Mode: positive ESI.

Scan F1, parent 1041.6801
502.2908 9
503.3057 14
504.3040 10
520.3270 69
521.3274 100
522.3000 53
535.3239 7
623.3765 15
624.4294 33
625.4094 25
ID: Tentative composition C52H101N2O14P2+. The selected precursor is its M+2 isotope peak. Observed at 6.9 min.

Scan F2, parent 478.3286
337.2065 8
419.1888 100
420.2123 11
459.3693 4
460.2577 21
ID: Ion formula C24H49NO6P+; adduct and structure open. A better scan would help confirm this. Observed at 7.4 min.

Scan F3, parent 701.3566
189.0314 15 C7H10O4P+
241.0628 22 C11H14O4P+
245.0937 38 C11H18O4P+
301.1566 3
345.1466 2
371.1987 2
401.2086 100 C20H34O6P+
ID: Tentative composition C35H59O10P2+. Observed at 8.6 min.

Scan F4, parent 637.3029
337.0234 7 C11H15O8P2+
393.0857 16 C15H23O8P2+
469.1175 4 C21H27O8P2+
525.1796 38 C25H35O8P2+
581.2416 100 C29H43O8P2+ loss of C4H8
637.3046 12 C33H51O8P2+ precursor
ID: Tentative composition C33H51O8P2+. Another ion of the same compound would help confirm this. Observed at 8.1 min.

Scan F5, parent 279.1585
95.0855 2
109.1007 2
149.0232 100 C8H5O3+
ID: Tentatively Dibutyl phthalate, CCCCOC(=O)c1ccccc1C(=O)OCCCC or a related isomer (C16H22O4, [M+H]+). Likely class: Benzene and substituted derivatives. Observed at 7.5 min.
Chance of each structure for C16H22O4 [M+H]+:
0.52 Dibutyl phthalate, CCCCOC(=O)c1ccccc1C(=O)OCCCC
0.07 Diisobutyl phthalate, CC(C)COC(=O)c1ccccc1C(=O)OCC(C)C
0.05 MEHP, CCCCC(CC)COC(=O)c1ccccc1C(=O)O
0.36 not listed

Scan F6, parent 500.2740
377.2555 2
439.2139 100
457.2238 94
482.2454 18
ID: Ion formula C23H44NNaO7P+; adduct and structure open. A better scan would help confirm this. Much of the strong signal is not assigned to this ion. Observed at 7.1 min.

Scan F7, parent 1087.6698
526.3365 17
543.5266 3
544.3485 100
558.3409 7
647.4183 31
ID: Ion formula C56H101N2O14P2+; adduct and structure open. A better scan would help confirm this. Much of the strong signal is not assigned to this ion. Observed at 6.8 min.

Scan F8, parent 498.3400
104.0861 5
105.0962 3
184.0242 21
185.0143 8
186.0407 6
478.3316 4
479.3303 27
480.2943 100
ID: Tentative composition C27H48NO7+. A better scan would help confirm this. Much of the strong signal is not assigned to this ion. Observed at 7.7 min.

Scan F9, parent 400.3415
85.0205 9
239.2092 14
341.2686 100 C20H37O4+ loss of C3H9N
ID: Ion formula C23H46NO4+; adduct and structure open. A better scan would help confirm this. Observed at 7.3 min.

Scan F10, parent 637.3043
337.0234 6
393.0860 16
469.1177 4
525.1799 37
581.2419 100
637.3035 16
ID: Ranked ion formulas (unconfirmed): C29H49O15+ (93% of fragment height). Top candidate: [M+H]+ of C29H48O15. If C29H49O15+: main product ions: 581.2419 C25H41O15+, 525.1799 C21H33O15+, 469.1177 C17H25O15+, 393.0860 C11H21O15+, 337.0234 C7H13O15+. Losses from the precursor: C4H8 to 581.2419. Observed at 8.7 min.

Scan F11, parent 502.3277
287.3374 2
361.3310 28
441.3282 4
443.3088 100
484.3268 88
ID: Tentative composition C26H49NO6P+. A better scan would help confirm this. Observed at 6.9 min.

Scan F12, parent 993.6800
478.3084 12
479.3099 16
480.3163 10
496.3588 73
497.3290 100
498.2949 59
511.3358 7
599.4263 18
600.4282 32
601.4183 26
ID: Tentative composition C48H101N2O14P2+. The selected precursor is its M+2 isotope peak. Observed at 7.6 min.

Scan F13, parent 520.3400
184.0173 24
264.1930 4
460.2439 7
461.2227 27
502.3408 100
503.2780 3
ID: Ion formula C26H51NO7P+; adduct and structure open. A better scan would help confirm this. Much of the strong signal is not assigned to this ion. Observed at 7.5 min.

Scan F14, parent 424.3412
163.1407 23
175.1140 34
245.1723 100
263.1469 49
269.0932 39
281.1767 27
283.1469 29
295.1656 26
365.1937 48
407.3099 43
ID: Tentative composition C25H46NO4+. A better scan would help confirm this. Observed at 6.8 min.

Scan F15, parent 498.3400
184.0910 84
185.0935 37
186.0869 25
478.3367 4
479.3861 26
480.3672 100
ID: Tentative composition C27H48NO7+. A better scan would help confirm this. Much of the strong signal is not assigned to this ion. Observed at 7.3 min.

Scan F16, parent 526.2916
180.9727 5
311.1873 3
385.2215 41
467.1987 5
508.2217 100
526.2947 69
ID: Tentative composition C27H45NO7P+. A better scan would help confirm this. Observed at 6.8 min.

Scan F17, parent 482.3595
104.1068 100 C5H14NO+
124.9999 4
184.0735 22 C5H15NO4P+
482.3607 64 C24H53NO6P+ precursor
ID: Likely the lipid LPC O-16:0 (C24H52NO6P, [M+H]+). Observed at 8.3 min.

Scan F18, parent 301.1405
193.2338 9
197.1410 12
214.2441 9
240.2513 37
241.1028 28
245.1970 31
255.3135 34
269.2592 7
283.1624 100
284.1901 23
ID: Ion formula C16H22NaO4+; adduct and structure open. Another ion of the same compound would help confirm this. Much of the strong signal is not assigned to this ion. Observed at 7.2 min.

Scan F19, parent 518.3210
146.9818 100 C2H5NaO4P+
313.2737 69 C19H37O3+
335.2560 3
459.2482 96 C21H41NaO7P+ loss of C3H9N
518.3214 20 C24H50NNaO7P+ precursor
ID: Tentatively the lipid LPC 16:0 (C24H50NO7P, [M+Na]+). Observed at 7.3 min.

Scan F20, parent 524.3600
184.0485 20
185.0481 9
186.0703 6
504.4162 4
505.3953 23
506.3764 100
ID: Tentative composition C26H53NO7P+. The selected precursor is its M+2 isotope peak. Observed at 7.8 min.

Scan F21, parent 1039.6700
104.1068 55 C5H14NO+
124.9998 3
184.0733 100 C5H15NO4P+
258.1101 3
337.2736 3
502.3293 18
520.3398 84
521.3423 6
ID: Tentative composition C52H101N2O14P2+. Likely class: Glycerophospholipids. Observed at 6.9 min.

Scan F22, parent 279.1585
95.0854 3
104.1064 3
109.1015 2
149.0232 100 C8H5O3+
184.0730 6
229.9503 2
236.2381 4
240.0986 6
ID: Tentatively Dibutyl phthalate, CCCCOC(=O)c1ccccc1C(=O)OCCCC or a related isomer (C16H22O4, [M+H]+). Likely class: Benzene and substituted derivatives. Observed at 7.0 min.
Chance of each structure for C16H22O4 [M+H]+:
0.51 Dibutyl phthalate, CCCCOC(=O)c1ccccc1C(=O)OCCCC
0.07 Diisobutyl phthalate, CC(C)COC(=O)c1ccccc1C(=O)OCC(C)C
0.05 MEHP, CCCCC(CC)COC(=O)c1ccccc1C(=O)O
0.37 not listed

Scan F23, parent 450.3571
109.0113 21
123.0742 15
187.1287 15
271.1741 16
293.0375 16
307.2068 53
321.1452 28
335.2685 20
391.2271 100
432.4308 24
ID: Tentative composition C27H48NO4+. Much of the strong signal is not assigned to this ion. Observed at 7.1 min.

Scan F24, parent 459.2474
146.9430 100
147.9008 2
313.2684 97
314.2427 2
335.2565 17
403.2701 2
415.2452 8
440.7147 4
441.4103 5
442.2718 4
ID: Tentative composition C21H41NaO7P+. A better scan would help confirm this. Observed at 7.4 min.

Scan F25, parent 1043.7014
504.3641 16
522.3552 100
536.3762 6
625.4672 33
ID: Ion formula C52H105N2O14P2+; adduct and structure open. A better scan would help confirm this. Much of the strong signal is not assigned to this ion. Observed at 7.9 min.

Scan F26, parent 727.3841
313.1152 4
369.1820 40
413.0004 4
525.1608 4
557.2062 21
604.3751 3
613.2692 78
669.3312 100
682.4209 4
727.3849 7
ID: Ranked ion formulas (unconfirmed): C32H59N2O16+ (78% of fragment height). Observed at 8.2 min.

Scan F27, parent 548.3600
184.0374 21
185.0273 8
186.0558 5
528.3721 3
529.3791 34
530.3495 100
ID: Tentative composition C28H53NO7P+. The selected precursor is its M+2 isotope peak. Observed at 7.4 min.

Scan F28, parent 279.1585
95.0853 6 C7H11+
109.1012 5 C8H13+
123.1165 4 C9H15+
137.1321 3
147.1148 3
149.0232 100 C8H5O3+
149.1330 2
261.2204 2
ID: Tentatively Dibutyl phthalate, CCCCOC(=O)c1ccccc1C(=O)OCCCC or a related isomer (C16H22O4, [M+H]+). Likely class: Benzene and substituted derivatives. Observed at 8.2 min.
Chance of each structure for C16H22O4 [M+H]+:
0.51 Dibutyl phthalate, CCCCOC(=O)c1ccccc1C(=O)OCCCC
0.07 Diisobutyl phthalate, CC(C)COC(=O)c1ccccc1C(=O)OCC(C)C
0.05 MEHP, CCCCC(CC)COC(=O)c1ccccc1C(=O)O
0.37 not listed

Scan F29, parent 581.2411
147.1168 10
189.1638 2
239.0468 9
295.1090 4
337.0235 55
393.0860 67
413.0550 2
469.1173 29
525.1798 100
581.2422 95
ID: Ranked ion formulas (unconfirmed): C23H42NaO15+ (97% of fragment height). Losses from the precursor: C4H8 to 525.1798. By mass alone: 147.1168 C11H15+. Observed at 8.0 min.

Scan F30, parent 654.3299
177.8254 4
337.0222 7 C11H15O8P2+
393.0888 6
422.3105 4
525.1742 25
549.2487 5
581.2411 100 C29H43O8P2+ loss of C4H11N
598.2712 9 C29H46NO8P2+ loss of C4H8
637.3061 39 C33H51O8P2+ loss of NH3
654.3320 15 C33H54NO8P2+ precursor
ID: Tentative composition C33H54NO8P2+. Observed at 8.0 min.
Chance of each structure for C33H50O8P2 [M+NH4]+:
0.33 CC(C)(C)c1ccc(OP2(=O)OCC3(CO2)COP(=O)(Oc2ccc(C(C)(C)C)cc2C(C)(C)C)OC3)c(C(C)(C)C)c1
0.67 not listed

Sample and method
Organism: Homo sapiens
MS platform: LTQ Velos ETD
Study design: Plasma lipidomics (LC-MS/MS) of people in a rare undiagnosed disease network, their relatives and a reference population without known metabolic disease. The design supports comparing patient and family samples against reference individuals, with blanks and NIST plasma QCs monitoring data quality.
Material: blood plasma
Clinical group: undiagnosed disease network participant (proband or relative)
Method: LC-MS/MS lipidomics positive mode
Project: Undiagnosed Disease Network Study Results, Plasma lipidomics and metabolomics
